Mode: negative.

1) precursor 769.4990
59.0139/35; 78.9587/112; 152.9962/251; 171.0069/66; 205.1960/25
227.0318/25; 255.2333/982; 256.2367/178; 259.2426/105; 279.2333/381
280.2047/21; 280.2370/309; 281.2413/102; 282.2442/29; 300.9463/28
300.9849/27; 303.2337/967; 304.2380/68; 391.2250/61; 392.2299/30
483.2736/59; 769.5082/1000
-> Ion C42H74O10P-, likely [M-H]- of C42H75O10P; structure open. Class: Glycerophospholipids. Retention 495 s. Collision energy 28.
Annotated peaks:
- 769.5082 precursor
- 483.2736 C22H44O9P-
- 391.2250 C19H36O6P-
- 303.2337 C20H31O2-
- 279.2333 C18H31O2-
- 259.2426 C19H31-
- 255.2333 C16H31O2-
- 171.0069 C3H8O6P-
- 152.9962 C3H6O5P-
- 78.9587 O3P-

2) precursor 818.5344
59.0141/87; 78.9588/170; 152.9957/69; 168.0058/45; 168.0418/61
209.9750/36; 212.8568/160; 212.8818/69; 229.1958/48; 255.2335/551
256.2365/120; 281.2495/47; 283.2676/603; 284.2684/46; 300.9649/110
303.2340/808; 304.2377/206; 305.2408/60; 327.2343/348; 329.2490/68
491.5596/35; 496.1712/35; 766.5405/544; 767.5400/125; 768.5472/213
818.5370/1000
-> Small ions: 168.0418 C6H6N3O3-, 59.0141 C2H3O2-. No formula scored well. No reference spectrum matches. Retention 503 s. Collision energy 28.

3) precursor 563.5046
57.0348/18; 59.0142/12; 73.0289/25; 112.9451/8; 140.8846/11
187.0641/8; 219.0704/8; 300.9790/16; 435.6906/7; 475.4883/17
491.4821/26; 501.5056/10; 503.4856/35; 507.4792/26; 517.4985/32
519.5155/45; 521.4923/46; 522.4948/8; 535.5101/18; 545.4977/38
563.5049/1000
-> The ion is C36H67O4-. Retention 472 s. Collision energy 28.
Annotated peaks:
- 563.5049 precursor
- 535.5101 C35H67O3- (loss of CO)
- 519.5155 C35H67O2- (loss of CO2)
- 517.4985 C35H65O2- (loss of CH2O2)
- 507.4792 C33H63O3- (loss of C3H4O)
- 503.4856 C34H63O2- (loss of C2H4O2)
- 501.5056 C35H65O- (loss of CH2O3)
- 475.4883 C33H63O- (loss of C3H4O3)
- 73.0289 C3H5O2-
- 59.0142 C2H3O2-
- 57.0348 C3H5O-

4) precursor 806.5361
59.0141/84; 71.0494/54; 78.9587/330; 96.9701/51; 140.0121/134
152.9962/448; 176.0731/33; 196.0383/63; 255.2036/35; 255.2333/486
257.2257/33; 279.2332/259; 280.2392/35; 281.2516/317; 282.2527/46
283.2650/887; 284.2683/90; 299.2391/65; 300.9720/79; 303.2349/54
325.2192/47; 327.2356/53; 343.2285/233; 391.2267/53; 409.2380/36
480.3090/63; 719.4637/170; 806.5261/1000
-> Likely the lipid PE 40:6;O (C45H78NO9P, [M-H]-). Retention 483 s. Collision energy 28.
Annotated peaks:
- 806.5261 precursor
- 480.3090 C23H47NO7P-
- 391.2267 C19H36O6P-
- 343.2285 C22H31O3-
- 299.2391 C21H31O-
- 283.2650 C18H35O2-
- 279.2332 C18H31O2-
- 255.2333 C16H31O2-
- 196.0383 C5H11NO5P-
- 152.9962 C3H6O5P-
- 140.0121 C2H7NO4P-
- 96.9701 H2O4P-
- 78.9587 O3P-
- 71.0494 C4H7O-
- 59.0141 C2H3O2-

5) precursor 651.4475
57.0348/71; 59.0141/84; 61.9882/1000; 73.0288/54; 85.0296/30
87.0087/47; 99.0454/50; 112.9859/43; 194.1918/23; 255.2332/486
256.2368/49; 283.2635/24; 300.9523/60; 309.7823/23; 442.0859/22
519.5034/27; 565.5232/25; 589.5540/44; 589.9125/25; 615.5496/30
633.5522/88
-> Small ions: 99.0454 C5H7O2-, 59.0141 C2H3O2-, 57.0348 C3H5O-. No formula scored well. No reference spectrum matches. The spectrum may be mixed. Retention 466 s. Collision energy 28.

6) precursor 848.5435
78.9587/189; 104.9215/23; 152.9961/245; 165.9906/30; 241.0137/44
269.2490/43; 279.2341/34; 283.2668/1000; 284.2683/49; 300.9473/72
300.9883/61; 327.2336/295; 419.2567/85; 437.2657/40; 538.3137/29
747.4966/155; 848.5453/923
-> The ion is C47H79NO10P-. This scan alone may not settle the call. Retention 508 s. Collision energy 28.

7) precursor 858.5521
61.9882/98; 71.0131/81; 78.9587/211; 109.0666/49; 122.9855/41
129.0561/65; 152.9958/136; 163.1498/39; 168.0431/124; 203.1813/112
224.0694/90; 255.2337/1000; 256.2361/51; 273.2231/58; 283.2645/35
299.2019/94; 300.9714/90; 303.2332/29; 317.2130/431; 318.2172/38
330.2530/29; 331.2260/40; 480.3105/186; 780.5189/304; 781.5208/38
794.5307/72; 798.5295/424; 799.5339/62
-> Likely the lipid PC 36:4;O2 (C44H80NO10P, [M+HCOO]-). Retention 469 s. Collision energy 28.
Annotated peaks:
- 798.5295 C43H77NO10P- (loss of C2H4O2)
- 780.5189 C43H75NO9P- (loss of C2H6O3)
- 480.3105 C23H47NO7P-
- 317.2130 C20H29O3-
- 299.2019 C20H27O2-
- 273.2231 C19H29O-
- 255.2337 C16H31O2-
- 224.0694 C7H15NO5P-
- 203.1813 C15H23-
- 168.0431 C4H11NO4P-
- 152.9958 C3H6O5P-
- 129.0561 C6H9O3-
- 122.9855 C2H4O4P-
- 109.0666 C7H9O-
- 78.9587 O3P-
- 71.0131 C3H3O2-

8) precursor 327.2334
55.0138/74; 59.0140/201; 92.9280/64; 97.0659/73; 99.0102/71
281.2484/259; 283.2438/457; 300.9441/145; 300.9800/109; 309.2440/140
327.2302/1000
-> Losses from the precursor: CO2 to 283.2438. Small ions: 97.0659 C6H9O-, 59.0140 C2H3O2-. No formula scored well. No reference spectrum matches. Retention 502 s. Collision energy 28.

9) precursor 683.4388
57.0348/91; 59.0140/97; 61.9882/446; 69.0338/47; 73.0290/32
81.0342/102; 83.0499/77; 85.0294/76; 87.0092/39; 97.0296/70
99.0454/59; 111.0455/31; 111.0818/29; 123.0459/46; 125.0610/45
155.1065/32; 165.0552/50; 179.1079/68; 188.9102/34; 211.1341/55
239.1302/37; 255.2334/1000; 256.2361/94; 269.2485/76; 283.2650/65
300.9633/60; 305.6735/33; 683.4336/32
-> Tentative composition C37H63O11-. This ion alone may not settle the call. Retention 458 s. Collision energy 28.
Annotated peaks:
- 683.4336 precursor
- 283.2650 C18H35O2-
- 269.2485 C17H33O2-
- 255.2334 C16H31O2-
- 211.1341 C12H19O3-
- 179.1079 C11H15O2-
- 165.0552 C9H9O3-
- 125.0610 C7H9O2-
- 123.0459 C7H7O2-
- 99.0454 C5H7O2-
- 97.0296 C5H5O2-
- 85.0294 C4H5O2-
- 83.0499 C5H7O-
- 81.0342 C5H5O-
- 69.0338 C4H5O-
- 59.0140 C2H3O2-
- 57.0348 C3H5O-

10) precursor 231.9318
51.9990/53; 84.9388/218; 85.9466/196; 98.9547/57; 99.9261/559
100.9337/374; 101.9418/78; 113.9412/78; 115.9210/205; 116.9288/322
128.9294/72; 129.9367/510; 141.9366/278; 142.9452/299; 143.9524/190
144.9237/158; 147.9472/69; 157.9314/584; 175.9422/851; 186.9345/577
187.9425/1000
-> Reads as inorganic or metal-containing ion. Retention 473 s. Collision energy 28.

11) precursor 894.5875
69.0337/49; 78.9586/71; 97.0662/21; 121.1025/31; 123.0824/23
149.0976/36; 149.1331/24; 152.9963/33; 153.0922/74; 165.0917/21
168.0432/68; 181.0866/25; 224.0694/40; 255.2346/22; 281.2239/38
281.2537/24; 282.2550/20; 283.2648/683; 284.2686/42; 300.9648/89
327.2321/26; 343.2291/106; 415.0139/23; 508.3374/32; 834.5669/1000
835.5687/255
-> Likely the lipid PC 40:6;O (C48H84NO9P, [M+HCOO]-). Retention 474 s. Collision energy 28.
Annotated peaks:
- 834.5669 C47H81NO9P- (loss of C2H4O2)
- 343.2291 C22H31O3-
- 283.2648 C18H35O2-
- 224.0694 C7H15NO5P-
- 168.0432 C4H11NO4P-
- 153.0922 C9H13O2-
- 78.9586 O3P-
- 69.0337 C4H5O-

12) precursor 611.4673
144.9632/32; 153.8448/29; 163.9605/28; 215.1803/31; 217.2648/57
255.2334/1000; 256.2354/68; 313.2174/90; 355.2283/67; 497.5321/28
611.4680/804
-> Tentative formulas, best first: C39H63O5- (score 0.35, explains 59%). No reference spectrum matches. Retention 494 s. Collision energy 28.

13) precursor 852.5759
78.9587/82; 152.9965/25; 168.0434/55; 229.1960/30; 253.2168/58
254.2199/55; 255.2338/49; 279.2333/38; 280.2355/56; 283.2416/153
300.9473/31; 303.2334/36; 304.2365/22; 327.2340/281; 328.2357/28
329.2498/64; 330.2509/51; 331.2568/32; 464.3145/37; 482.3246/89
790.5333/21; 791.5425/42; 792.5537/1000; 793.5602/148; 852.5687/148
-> Likely the lipid PC 38:5 (C46H82NO8P, [M+HCOO]-). Retention 486 s. Collision energy 28.
Annotated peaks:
- 852.5687 precursor
- 792.5537 C45H79NO8P- (loss of C2H4O2)
- 482.3246 C23H49NO7P-
- 329.2498 C22H33O2-
- 327.2340 C22H31O2-
- 255.2338 C16H31O2-
- 253.2168 C16H29O2-
- 168.0434 C4H11NO4P-
- 78.9587 O3P-

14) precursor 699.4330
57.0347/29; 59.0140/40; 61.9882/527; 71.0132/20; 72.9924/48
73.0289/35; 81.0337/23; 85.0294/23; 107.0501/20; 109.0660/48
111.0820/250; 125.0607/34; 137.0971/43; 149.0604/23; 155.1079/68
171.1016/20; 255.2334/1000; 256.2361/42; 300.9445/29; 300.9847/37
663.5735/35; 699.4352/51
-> Small ions: 155.1079 C9H15O2-, 111.0820 C7H11O-. No formula scored well. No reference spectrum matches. Retention 468 s. Collision energy 28.

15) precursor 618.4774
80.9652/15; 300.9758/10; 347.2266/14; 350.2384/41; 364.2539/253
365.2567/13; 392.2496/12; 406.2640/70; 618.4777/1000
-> Ion C34H68NO6S-, likely [M-H]- of C34H69NO6S; structure open. Class: Fatty Acyls. This scan alone may not settle the call. Retention 480 s. Collision energy 28.
Possible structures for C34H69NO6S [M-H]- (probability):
- Sulfobacin A, CC(C)CCCCCCCCCCCC(O)CC(=O)NC(CS(=O)(=O)O)C(O)CCCCCCCCCCCC(C)C (35%)
- something else (65%)
Annotated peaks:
- 618.4777 precursor
- 406.2640 C20H40NO5S-
- 392.2496 C19H38NO5S-
- 364.2539 C18H38NO4S-
- 350.2384 C17H36NO4S-
- 347.2266 C18H35O4S-
- 80.9652 HO3S-

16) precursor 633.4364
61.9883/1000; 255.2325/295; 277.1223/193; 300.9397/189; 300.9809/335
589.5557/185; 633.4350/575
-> Tentative composition C37H61O8-. This ion alone may not settle the call. Retention 475 s. Collision energy 28.

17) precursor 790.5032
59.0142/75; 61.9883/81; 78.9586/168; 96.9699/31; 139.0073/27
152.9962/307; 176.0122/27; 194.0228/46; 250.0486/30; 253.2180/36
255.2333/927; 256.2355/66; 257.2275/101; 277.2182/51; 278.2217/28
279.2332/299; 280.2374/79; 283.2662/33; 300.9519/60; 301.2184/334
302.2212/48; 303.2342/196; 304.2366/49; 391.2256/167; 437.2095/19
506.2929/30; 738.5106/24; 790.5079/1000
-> Likely the lipid PS O-38:7 (C44H74NO9P, [M-H]-). This scan alone may not settle the call. Retention 475 s. Collision energy 28.
Annotated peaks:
- 790.5079 precursor
- 391.2256 C19H36O6P-
- 303.2342 C20H31O2-
- 301.2184 C20H29O2-
- 279.2332 C18H31O2-
- 277.2182 C18H29O2-
- 257.2275 C19H29-
- 255.2333 C16H31O2-
- 194.0228 C5H9NO5P-
- 152.9962 C3H6O5P-
- 78.9586 O3P-
- 59.0142 C2H3O2-

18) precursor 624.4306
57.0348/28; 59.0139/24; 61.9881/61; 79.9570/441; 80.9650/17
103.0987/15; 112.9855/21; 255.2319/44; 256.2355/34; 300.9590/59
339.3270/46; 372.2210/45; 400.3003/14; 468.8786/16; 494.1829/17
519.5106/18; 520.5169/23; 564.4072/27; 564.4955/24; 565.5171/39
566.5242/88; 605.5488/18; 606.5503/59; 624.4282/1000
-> Small ions: 59.0139 C2H3O2-, 57.0348 C3H5O-. No formula scored well. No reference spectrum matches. Retention 465 s. Collision energy 28.

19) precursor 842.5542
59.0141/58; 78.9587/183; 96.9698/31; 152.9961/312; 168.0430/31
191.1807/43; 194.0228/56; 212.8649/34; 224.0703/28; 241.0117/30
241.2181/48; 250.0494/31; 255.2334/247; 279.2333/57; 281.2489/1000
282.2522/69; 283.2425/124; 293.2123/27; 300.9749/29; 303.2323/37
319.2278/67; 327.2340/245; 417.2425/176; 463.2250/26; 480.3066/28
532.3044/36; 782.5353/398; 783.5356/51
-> Ion C45H81NO11P-, likely [M+HCOO]- of C44H80NO9P; structure open. Class: Glycerophospholipids. This scan alone may not settle the call. Retention 481 s. Collision energy 28.
Annotated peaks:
- 782.5353 C43H77NO9P- (loss of C2H4O2)
- 417.2425 C21H38O6P-
- 327.2340 C22H31O2-
- 319.2278 C20H31O3-
- 283.2425 C21H31-
- 281.2489 C18H33O2-
- 279.2333 C18H31O2-
- 255.2334 C16H31O2-
- 241.2181 C15H29O2-
- 194.0228 C5H9NO5P-
- 191.1807 C14H23-
- 152.9961 C3H6O5P-
- 78.9587 O3P-
- 59.0141 C2H3O2-

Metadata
Sample origin: Mus musculus
Mass spectrometer: Thermo Q Exactive HF hybrid Orbitrap
This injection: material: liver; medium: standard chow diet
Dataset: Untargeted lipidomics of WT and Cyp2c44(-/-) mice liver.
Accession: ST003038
